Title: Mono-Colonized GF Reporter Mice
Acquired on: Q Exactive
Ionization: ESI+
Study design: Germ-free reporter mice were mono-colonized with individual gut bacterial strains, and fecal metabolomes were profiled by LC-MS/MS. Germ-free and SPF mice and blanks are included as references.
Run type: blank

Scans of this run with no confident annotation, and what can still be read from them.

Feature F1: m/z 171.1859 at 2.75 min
1) 100.1122(100) C6H14N+ (loss of C4H9N)
2) 142.1468(71)
3) 148.9772(24)
4) 150.0144(22)
5) 130.9668(21)
6) 113.1075(19) C6H13N2+ (loss of C4H10)
7) 122.0195(15)
8) 89.0710(11)
9) 171.1855(10) C10H23N2+ (precursor)
10) 72.0811(10) C4H10N+ (loss of C6H13N)
11) 88.9527(9)
12) 86.0967(8) C5H12N+ (loss of C5H11N)
13) 148.0191(8)
14) 128.1437(8) C8H18N+ (loss of C2H5N)
15) 69.0702(7) C5H9+ (loss of C5H14N2)
16) 109.1014(7)
17) 101.1155(7)
18) 97.0078(7)
19) 89.9400(7)
20) 130.0084(7)
21) 83.0857(6) C6H11+ (loss of C4H12N2)
22) 107.9506(6)
23) 107.0857(6)
24) 72.0447(5)
25) 143.1502(5)
26) 132.0041(5)
27) 120.0239(5)
28) 55.0547(5) C4H7+ (loss of C6H16N2)
29) 111.0807(5)
30) 81.0701(4) C6H9+ (loss of C4H14N2)
31) 125.9613(4)
32) 125.0965(4)
33) 67.0546(4)
34) 95.0856(3)
35) 111.0443(3)
36) 99.0035(3)
ID: Ion C10H23N2+, likely [M+H]+ of C10H22N2; structure open. Confidence 0.86.
Chance of each structure for C10H22N2 [M+H]+: N,N,N',N'-tetraethylethene-1,2-diamine, CCN(C=CN(CC)CC)CC 0.17; none of these 0.83

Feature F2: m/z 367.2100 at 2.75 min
1) 367.2095(100) C18H32NaO6+ (precursor)
2) 59.0496(19) C3H7O+
3) 89.0600(8) C4H9O2+
4) 95.0856(8) C7H11+
5) 113.0966(6) C7H13O+
6) 123.0419(6) C5H8NaO2+
7) 91.8903(6)
8) 273.1649(5)
9) 349.1990(5) C18H30NaO5+ (loss of H2O)
10) 87.0440(5) C4H7O2+
11) 101.9183(5)
12) 202.1603(5)
13) 122.0900(4)
14) 54.0841(4)
ID: [M+Na]+ of C18H32O6; a weak lead is delta14-9-PhytoF, CCC(O)C=CC(O)C1CC(O)C(CCCCCCCC(=O)O)O1 or something close to it. Another ion of the same compound would help confirm this. Confidence 0.51.

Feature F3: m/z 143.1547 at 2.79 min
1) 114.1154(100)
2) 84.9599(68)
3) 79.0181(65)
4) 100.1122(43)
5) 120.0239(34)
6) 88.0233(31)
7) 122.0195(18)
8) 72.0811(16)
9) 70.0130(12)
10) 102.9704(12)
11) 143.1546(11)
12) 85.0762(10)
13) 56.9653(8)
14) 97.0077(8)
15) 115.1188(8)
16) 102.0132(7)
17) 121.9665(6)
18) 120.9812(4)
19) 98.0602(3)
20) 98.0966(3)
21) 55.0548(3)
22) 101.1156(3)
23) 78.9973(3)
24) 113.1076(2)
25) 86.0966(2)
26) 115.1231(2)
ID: Ion C8H19N2+, likely [M+H]+ of C8H18N2; structure open. Much of the strong signal is not assigned to this ion.

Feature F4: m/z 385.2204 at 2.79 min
1) 385.2202(100) C18H34NaO7+ (precursor)
2) 59.0496(11) C3H7O+
3) 89.0598(4) C4H9O2+
4) 91.8893(3)
5) 117.0911(2) C6H13O2+
6) 97.0648(2) C6H9O+
7) 172.1934(2)
8) 247.9650(2)
9) 231.9050(2)
10) 62.9820(2)
11) 329.2510(2)
12) 167.2023(2)
13) 168.0410(2) C8H8O4+•
14) 128.1601(2)
15) 64.9972(2)
16) 109.0071(2)
ID: Ion C18H34NaO7+, likely [M+Na]+ of C18H34O7; structure open. Another ion of the same compound would help confirm this. Confidence 0.77.

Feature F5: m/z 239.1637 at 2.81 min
1) 123.0807(100) C8H11O+ (loss of C6H12O2)
2) 89.0599(81)
3) 105.0336(71) C7H5O+ (loss of C7H18O2)
4) 239.1624(67) C14H23O3+ (precursor)
5) 147.0681(55)
6) 146.0604(47)
7) 163.0756(46)
8) 135.1173(35) C10H15+ (loss of C4H8O3)
9) 121.1016(34)
10) 95.0856(32) C7H11+ (loss of C7H12O3)
11) 59.0497(31) C3H7O+ (loss of C11H16O2)
12) 109.1014(28) C8H13+ (loss of C6H10O3)
13) 133.0868(26)
14) 109.0650(23) C7H9O+ (loss of C7H14O2)
15) 139.0759(22) C8H11O2+ (loss of C6H12O)
16) 81.0702(21) C6H9+ (loss of C8H14O3)
17) 67.0547(20) C5H7+ (loss of C9H16O3)
18) 107.0857(19) C8H11+ (loss of C6H12O3)
19) 71.0496(18) C4H7O+ (loss of C10H16O2)
20) 93.0700(18) C7H9+ (loss of C7H14O3)
21) 57.0705(18) C4H9+ (loss of C10H14O3)
22) 195.1240(18)
23) 163.1121(18) C11H15O+ (loss of C3H8O2)
24) 147.1172(17) C11H15+ (loss of C3H8O3)
25) 125.0601(17) C7H9O2+ (loss of C7H14O)
26) 221.1171(17)
27) 137.0966(16) C9H13O+ (loss of C5H10O2)
28) 97.0649(16) C6H9O+ (loss of C8H14O2)
29) 221.1533(16) C14H21O2+ (loss of H2O)
30) 101.0598(15) C5H9O2+ (loss of C9H14O)
31) 111.0443(14) C6H7O2+ (loss of C8H16O)
32) 83.0857(13) C6H11+ (loss of C8H12O3)
33) 99.0443(13) C5H7O2+ (loss of C9H16O)
34) 73.0288(13) C3H5O2+ (loss of C11H18O)
35) 223.1701(13)
36) 80.0498(13)
ID: Best ion formula, uncertain: C14H23O3+. Confidence 0.58.

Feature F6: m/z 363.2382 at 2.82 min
1) 291.1956(100) C18H27O3+ (loss of H8O4)
2) 109.0650(52) C7H9O+
3) 123.0807(37) C8H11O+
4) 292.1992(25)
5) 273.1855(20) C18H25O2+ (loss of H10O5)
6) 81.0701(17) C6H9+
7) 95.0492(16) C6H7O+
8) 237.1490(15)
9) 149.0963(13) C10H13O+
10) 90.9767(11)
11) 125.0964(10) C8H13O+
12) 95.0856(10) C7H11+
13) 87.0441(9) C4H7O2+
14) 107.0858(9) C8H11+
15) 127.0757(9) C7H11O2+
16) 89.0598(9) C4H9O2+
17) 93.0701(9) C7H9+
18) 99.0806(8) C6H11O+
19) 57.0341(8) C3H5O+
20) 121.1017(8)
21) 135.0810(8) C9H11O+
22) 67.0547(7) C5H7+
23) 97.0651(7) C6H9O+
24) 119.0860(7) C9H11+
25) 139.1125(7) C9H15O+
26) 97.1015(7) C7H13+
27) 217.1592(7) C15H21O+ (loss of C3H14O6)
28) 221.1544(7)
29) 177.1280(6) C12H17O+ (loss of C6H18O6)
30) 71.0496(6) C4H7O+
31) 85.0651(6) C5H9O+
32) 121.0653(5) C8H9O+
33) 69.0704(5) C5H9+
34) 274.1887(5)
35) 111.0810(5) C7H11O+
36) 79.0547(5) C6H7+
ID: Ion C18H35O7+, likely [M+H]+ of C18H34O7; structure open. Confidence 0.81.

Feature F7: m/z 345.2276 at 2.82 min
1) 291.1955(100) C18H27O3+ (loss of 3 H2O)
2) 109.0650(69) C7H9O+
3) 123.0807(59) C8H11O+
4) 81.0701(31) C6H9+
5) 292.1991(30)
6) 97.0649(29) C6H9O+
7) 273.1851(22) C18H25O2+ (loss of H8O4)
8) 95.0492(22) C6H7O+
9) 121.0653(22) C8H9O+
10) 237.1488(20)
11) 80.9481(19)
12) 93.0700(17) C7H9+
13) 127.0757(16) C7H11O2+
14) 149.0963(16) C10H13O+ (loss of C8H20O5)
15) 163.1120(15) C11H15O+ (loss of C7H18O5)
16) 107.0858(15) C8H11+
17) 71.0495(15) C4H7O+
18) 309.2061(15) C18H29O4+ (loss of 2 H2O)
19) 159.1171(14) C12H15+ (loss of C6H18O6)
20) 67.0546(14) C5H7+
21) 121.1016(13)
22) 95.0855(11) C7H11+
23) 89.0598(11) C4H9O2+
24) 125.0965(11) C8H13O+
25) 177.1278(11) C12H17O+ (loss of C6H16O5)
26) 131.0860(10) C10H11+
27) 99.0806(10) C6H11O+
28) 109.1015(10) C8H13+
29) 69.0703(10) C5H9+
30) 119.0859(9) C9H11+
31) 153.0916(9) C9H13O2+ (loss of C9H20O4)
32) 219.1378(9)
33) 135.1173(8) C10H15+
34) 135.0807(8) C9H11O+
35) 221.1539(8)
36) 69.0338(8) C4H5O+
ID: [M+H]+ of C18H32O6; a weak lead is delta14-9-PhytoF, CCC(O)C=CC(O)C1CC(O)C(CCCCCCCC(=O)O)O1 or something close to it. Confidence 0.61.
Chance of each structure for C18H32O6 [M+H]+: delta14-9-PhytoF, CCC(O)C=CC(O)C1CC(O)C(CCCCCCCC(=O)O)O1 0.10; delta14-10-PhytoF, CCC(O)C=CC1OC(C(O)CCCCCCCC(=O)O)CC1O 0.05; FA 18:2+4O, CCC(O)C1CC(O)C(C=CC(O)CCCCCCCC(=O)O)O1 0.04; delta10-13-PhytoF, CCC1OC(C(O)C=CC(O)CCCCCCCC(=O)O)CC1O 0.03; none of these 0.78

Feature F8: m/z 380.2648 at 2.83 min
1) 291.1954(100) C18H27O3+ (loss of H11NO4)
2) 127.0757(28) C7H11O2+
3) 109.0652(23) C7H9O+
4) 123.0806(19) C8H11O+
5) 273.1848(16)
6) 292.1989(16)
7) 89.0598(13) C4H9O2+
8) 309.2059(13) C18H29O4+ (loss of H9NO3)
9) 81.0700(12) C6H9+
10) 97.0650(12) C6H9O+
11) 69.0339(11) C4H5O+
12) 87.0442(11) C4H7O2+
13) 121.0650(10) C8H9O+
14) 71.0494(10) C4H7O+
15) 99.0805(10) C6H11O+
16) 149.0961(9) C10H13O+
17) 67.0547(9) C5H7+
18) 59.0496(9) C3H7O+
19) 255.1731(7)
20) 203.8427(7)
21) 173.0813(7) C8H13O4+
22) 115.0757(7) C6H11O2+
23) 177.1278(7) C12H17O+
24) 69.0702(6) C5H9+
25) 195.1390(6) C12H19O2+ (loss of C6H19NO5)
26) 215.1284(6)
27) 292.8713(6)
28) 84.8828(6)
29) 57.0339(6) C3H5O+
30) 85.9916(6)
31) 83.0493(5) C5H7O+
32) 53.9685(5)
33) 63.0074(5) CH3O3+
ID: Ion C18H38NO7+, likely [M+NH4]+ of C18H34O7; structure open. Confidence 0.89.

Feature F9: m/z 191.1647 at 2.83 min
1) 59.0496(100) C3H7O+ (loss of C7H16O2)
2) 128.0196(65)
3) 119.0494(34)
4) 57.0704(18) C4H9+ (loss of C6H14O3)
5) 110.0090(10)
6) 146.0301(8)
7) 100.0245(7)
8) 129.0204(5)
9) 60.0530(3)
10) 69.0703(3)
11) 133.1018(3)
12) 87.0443(3)
13) 107.0858(3)
14) 145.1018(3)
15) 82.0138(3)
16) 119.0858(3)
17) 105.9633(3)
18) 105.0700(3)
19) 139.9824(2)
20) 100.0758(2)
21) 151.1125(2)
22) 55.0547(2)
23) 137.1331(2)
24) 174.0919(2)
ID: Ion C10H23O3+, likely [M+H]+ of C10H22O3; structure open. Class: Organooxygen compounds. Confidence 0.89.
Chance of each structure for C10H22O3 [M+H]+: 1-(1-butoxypropan-2-yloxy)propan-2-ol, CCCCOCC(C)OCC(C)O 0.27; 2-(2-butoxypropoxy)propan-1-ol, CCCCOC(C)COC(C)CO 0.05; 3-(3-butoxypropoxy)propan-1-ol, CCCCOCCCOCCCO (in silico) 0.03; 1-(2-butoxypropoxy)propan-2-ol, CCCCOC(C)COCC(C)O 0.03; none of these 0.62

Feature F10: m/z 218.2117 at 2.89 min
1) 218.2116(100) C12H28NO2+ (precursor)
2) 88.0758(10) C4H10NO+ (loss of C8H18O)
3) 83.0856(9) C6H11+ (loss of C6H17NO2)
4) 82.9450(9)
5) 200.2012(7) C12H26NO+ (loss of H2O)
6) 81.0701(6) C6H9+ (loss of C6H19NO2)
7) 106.0863(6) C4H12NO2+ (loss of C8H16)
8) 95.0856(6) C7H11+ (loss of C5H17NO2)
9) 57.0703(5) C4H9+ (loss of C8H19NO2)
10) 55.0547(5) C4H7+ (loss of C8H21NO2)
11) 69.0702(5) C5H9+ (loss of C7H19NO2)
12) 163.0753(4)
13) 70.0654(4) C4H8N+ (loss of C8H20O2)
14) 177.0913(3)
15) 121.1016(3)
16) 176.9722(3)
17) 73.0651(3) C4H9O+ (loss of C8H19NO)
18) 109.1015(3) C8H13+ (loss of C4H15NO2)
19) 102.0916(3) C5H12NO+ (loss of C7H16O)
20) 107.0854(3) C8H11+ (loss of C4H17NO2)
21) 97.1013(3) C7H13+ (loss of C5H15NO2)
22) 71.0495(3) C4H7O+ (loss of C8H21NO)
23) 90.9767(2)
24) 85.0285(2)
25) 93.0699(2) C7H9+ (loss of C5H19NO2)
26) 201.1134(2)
27) 91.8899(2)
28) 164.0828(2)
29) 203.1279(2)
30) 97.0648(2) C6H9O+ (loss of C6H19NO)
31) 99.0806(2) C6H11O+ (loss of C6H17NO)
32) 71.0858(2) C5H11+ (loss of C7H17NO2)
33) 85.0647(2) C5H9O+ (loss of C7H19NO)
34) 147.1173(2)
35) 173.1322(2)
36) 137.1326(2) C10H17+ (loss of C2H11NO2)
ID: Best ion formula, uncertain: C12H28NO2+. Confidence 0.84.

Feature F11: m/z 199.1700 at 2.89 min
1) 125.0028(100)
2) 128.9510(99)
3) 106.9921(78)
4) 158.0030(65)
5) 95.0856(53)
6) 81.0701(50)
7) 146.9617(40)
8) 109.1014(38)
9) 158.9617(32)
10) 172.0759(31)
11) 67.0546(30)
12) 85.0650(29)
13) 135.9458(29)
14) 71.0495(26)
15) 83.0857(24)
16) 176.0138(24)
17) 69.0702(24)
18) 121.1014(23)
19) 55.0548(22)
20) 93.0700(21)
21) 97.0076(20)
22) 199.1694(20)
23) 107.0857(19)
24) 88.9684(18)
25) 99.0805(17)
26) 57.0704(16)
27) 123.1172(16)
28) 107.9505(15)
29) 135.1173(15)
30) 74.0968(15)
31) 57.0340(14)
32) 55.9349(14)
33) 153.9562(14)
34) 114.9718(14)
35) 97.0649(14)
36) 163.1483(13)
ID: Ion C12H23O2+, likely [M+H]+ of C12H22O2; structure open. Much of the strong signal is not assigned to this ion.

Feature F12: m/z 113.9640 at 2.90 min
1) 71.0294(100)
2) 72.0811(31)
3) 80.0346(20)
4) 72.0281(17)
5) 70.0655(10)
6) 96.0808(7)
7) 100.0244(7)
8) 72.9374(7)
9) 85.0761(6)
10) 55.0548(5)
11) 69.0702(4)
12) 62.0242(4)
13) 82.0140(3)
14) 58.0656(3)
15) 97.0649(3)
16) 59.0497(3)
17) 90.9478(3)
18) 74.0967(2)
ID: No confident match or formula.

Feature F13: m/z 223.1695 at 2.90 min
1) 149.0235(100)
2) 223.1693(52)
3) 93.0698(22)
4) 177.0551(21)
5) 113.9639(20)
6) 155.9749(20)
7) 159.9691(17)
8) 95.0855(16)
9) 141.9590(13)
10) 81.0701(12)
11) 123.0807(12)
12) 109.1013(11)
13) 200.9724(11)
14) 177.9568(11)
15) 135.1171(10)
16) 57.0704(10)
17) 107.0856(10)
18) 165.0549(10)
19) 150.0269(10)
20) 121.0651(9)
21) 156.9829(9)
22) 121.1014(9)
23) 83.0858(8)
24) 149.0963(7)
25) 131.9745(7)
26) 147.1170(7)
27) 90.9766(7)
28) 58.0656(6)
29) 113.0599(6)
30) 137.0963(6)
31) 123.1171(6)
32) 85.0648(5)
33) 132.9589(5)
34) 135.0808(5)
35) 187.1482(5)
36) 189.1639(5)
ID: Ion formula C14H23O2+; adduct and structure open. Much of the strong signal is not assigned to this ion.

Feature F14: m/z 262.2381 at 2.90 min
1) 262.2378(100) C14H32NO3+ (precursor)
2) 90.9767(24)
3) 214.2169(24) C13H28NO+ (loss of CH4O2)
4) 80.9480(22)
5) 121.1014(14)
6) 81.0700(11) C6H9+ (loss of C8H23NO3)
7) 69.0702(11) C5H9+ (loss of C9H23NO3)
8) 74.0604(11) C3H8NO+ (loss of C11H24O2)
9) 85.0649(10) C5H9O+ (loss of C9H23NO2)
10) 95.0856(10) C7H11+ (loss of C7H21NO3)
11) 173.0053(9)
12) 245.1381(9)
13) 199.1702(9) C12H23O2+ (loss of C2H9NO)
14) 245.1174(8)
15) 109.1014(8) C8H13+ (loss of C6H19NO3)
16) 133.1017(7) C10H13+ (loss of C4H19NO3)
17) 152.8405(7)
18) 107.0857(7) C8H11+ (loss of C6H21NO3)
19) 97.1015(7) C7H13+ (loss of C7H19NO3)
20) 57.0704(6) C4H9+
21) 145.1017(6)
22) 193.8832(6)
23) 225.1181(6)
24) 172.1059(6)
25) 116.0530(6)
26) 93.0978(6)
27) 133.8934(6)
28) 195.0639(5)
29) 62.9163(5)
30) 58.0656(5) C3H8N+
31) 50.8990(5)
ID: Best ion formula, uncertain: C14H32NO3+. A better scan would help confirm this. Confidence 0.80.

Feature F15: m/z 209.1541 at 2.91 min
1) 209.1540(100) C13H21O2+ (precursor)
2) 80.9481(34)
3) 107.0857(27) C8H11+ (loss of C5H10O2)
4) 57.0704(25) C4H9+ (loss of C9H12O2)
5) 95.0856(21) C7H11+ (loss of C6H10O2)
6) 146.0302(19)
7) 121.1014(18)
8) 81.0701(18) C6H9+ (loss of C7H12O2)
9) 59.0496(18) C3H7O+ (loss of C10H14O)
10) 84.9599(18)
11) 93.0700(18) C7H9+ (loss of C6H12O2)
12) 151.1119(18) C10H15O+ (loss of C3H6O)
13) 193.1231(16) C12H17O2+ (loss of CH4)
14) 105.0699(16) C8H9+ (loss of C5H12O2)
15) 71.0495(16) C4H7O+ (loss of C9H14O)
16) 109.1015(15) C8H13+ (loss of C5H8O2)
17) 111.0807(15) C7H11O+ (loss of C6H10O)
18) 135.1172(15) C10H15+ (loss of C3H6O2)
19) 149.0598(14)
20) 123.0808(13) C8H11O+ (loss of C5H10O)
21) 153.0914(13) C9H13O2+ (loss of C4H8)
22) 123.1170(13) C9H15+ (loss of C4H6O2)
23) 137.0966(13) C9H13O+ (loss of C4H8O)
24) 109.0650(13) C7H9O+ (loss of C6H12O)
25) 175.1482(12)
26) 119.0860(11) C9H11+ (loss of C4H10O2)
27) 133.1012(11) C10H13+ (loss of C3H8O2)
28) 85.0651(10) C5H9O+ (loss of C8H12O)
29) 105.0337(10) C7H5O+ (loss of C6H16O)
30) 147.1169(10) C11H15+ (loss of C2H6O2)
31) 151.0755(9) C9H11O2+ (loss of C4H10)
32) 135.0809(9) C9H11O+ (loss of C4H10O)
33) 67.0546(9) C5H7+ (loss of C8H14O2)
34) 95.0492(9) C6H7O+ (loss of C7H14O)
35) 87.0442(8) C4H7O2+ (loss of C9H14)
36) 79.0545(8) C6H7+ (loss of C7H14O2)
ID: Best ion formula, uncertain: C13H21O2+. Confidence 0.87.
Chance of each structure for C13H20O2 [M+H]+: CC(=O)C=CC12OC1(C)CCCC2(C)C 0.20; none of these 0.80
